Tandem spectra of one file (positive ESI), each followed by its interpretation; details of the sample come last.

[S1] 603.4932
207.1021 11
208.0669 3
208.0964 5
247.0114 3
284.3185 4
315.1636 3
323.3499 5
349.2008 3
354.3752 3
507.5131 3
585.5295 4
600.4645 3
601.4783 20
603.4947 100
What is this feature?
Formula candidates: C33H67N2O7+ 0.10. RT 10.1 min.

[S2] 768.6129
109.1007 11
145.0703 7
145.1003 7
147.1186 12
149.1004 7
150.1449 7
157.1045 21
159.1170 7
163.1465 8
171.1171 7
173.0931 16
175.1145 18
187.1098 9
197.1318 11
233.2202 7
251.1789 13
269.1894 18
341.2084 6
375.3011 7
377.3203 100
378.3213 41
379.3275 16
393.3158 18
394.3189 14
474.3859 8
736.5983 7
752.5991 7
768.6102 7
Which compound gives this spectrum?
Best ion formula, uncertain: C48H82NO6+. RT 10.2 min.
Peaks:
- 109.1007 = C8H13+
- 159.1170 = C12H15+
- 171.1171 = C13H15+
- 197.1318 = C15H17+
- 251.1789 = C19H23+
- 269.1894 = C19H25O+
- 377.3203 = C28H41+
- 393.3158 = C28H41O+
- 394.3189 = C20H44NO6+
- 768.6102 = precursor

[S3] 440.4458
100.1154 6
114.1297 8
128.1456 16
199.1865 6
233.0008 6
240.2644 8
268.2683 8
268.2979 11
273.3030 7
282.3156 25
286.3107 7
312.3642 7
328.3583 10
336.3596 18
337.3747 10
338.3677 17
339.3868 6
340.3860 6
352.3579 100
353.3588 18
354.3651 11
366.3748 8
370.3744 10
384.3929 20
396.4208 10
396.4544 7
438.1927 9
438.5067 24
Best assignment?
Best ion formula, uncertain: C28H58NO2+. RT 10.2 min.

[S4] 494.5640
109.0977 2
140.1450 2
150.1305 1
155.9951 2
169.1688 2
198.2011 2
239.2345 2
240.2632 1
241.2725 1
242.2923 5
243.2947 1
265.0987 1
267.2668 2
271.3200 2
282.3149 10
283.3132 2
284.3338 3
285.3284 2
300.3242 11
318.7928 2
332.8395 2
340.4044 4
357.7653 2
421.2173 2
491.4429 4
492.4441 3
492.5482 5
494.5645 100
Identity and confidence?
Best ion formula, uncertain: C34H72N+. RT 10.4 min.

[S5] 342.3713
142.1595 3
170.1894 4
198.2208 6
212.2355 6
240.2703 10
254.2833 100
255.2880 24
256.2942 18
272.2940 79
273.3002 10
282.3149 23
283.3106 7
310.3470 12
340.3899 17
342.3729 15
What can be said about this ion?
Mass differences fit CH4O to 310.3470. Formula candidates: C22H48NO+ 0.58. The first would be C22H47NO as [M+H]+. Under C22H48NO+: main product ions: 310.3470 C21H44N+, 282.3149 C19H40N+, 272.2940 C17H38NO+, 254.2833 C17H36N+, 240.2703 C16H34N+. RT 10.5 min.

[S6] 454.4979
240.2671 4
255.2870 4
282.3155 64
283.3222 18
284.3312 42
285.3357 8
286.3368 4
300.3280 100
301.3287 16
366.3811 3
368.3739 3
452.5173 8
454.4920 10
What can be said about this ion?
Best ion formula, uncertain: C30H64NO+. This scan alone may not settle the call. RT 10.5 min.
Peaks:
- 282.3155 = C19H40N+
- 284.3312 = C19H42N+
- 300.3280 = C19H42NO+

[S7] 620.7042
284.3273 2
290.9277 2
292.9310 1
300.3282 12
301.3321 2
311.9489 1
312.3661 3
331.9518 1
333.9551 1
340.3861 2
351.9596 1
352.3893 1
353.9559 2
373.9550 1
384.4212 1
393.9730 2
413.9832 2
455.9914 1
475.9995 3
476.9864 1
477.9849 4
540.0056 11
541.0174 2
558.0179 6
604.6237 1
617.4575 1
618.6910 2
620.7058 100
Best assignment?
Likely inorganic or metal-containing ion. This scan alone may not settle the call. RT 10.6 min.

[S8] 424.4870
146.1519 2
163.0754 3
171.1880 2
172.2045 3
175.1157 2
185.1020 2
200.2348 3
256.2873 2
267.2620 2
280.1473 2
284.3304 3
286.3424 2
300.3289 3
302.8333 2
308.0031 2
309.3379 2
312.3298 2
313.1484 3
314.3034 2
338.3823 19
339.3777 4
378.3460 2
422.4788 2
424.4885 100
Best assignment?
Best ion formula, uncertain: C29H62N+. RT 10.6 min.

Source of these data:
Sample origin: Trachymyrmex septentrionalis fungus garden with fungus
Mass spectrometer: maXis
Extract: dichloromethane-methanol 2:1
Method: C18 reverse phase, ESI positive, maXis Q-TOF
Material: fungus garden
Strain: JKS1884
Title: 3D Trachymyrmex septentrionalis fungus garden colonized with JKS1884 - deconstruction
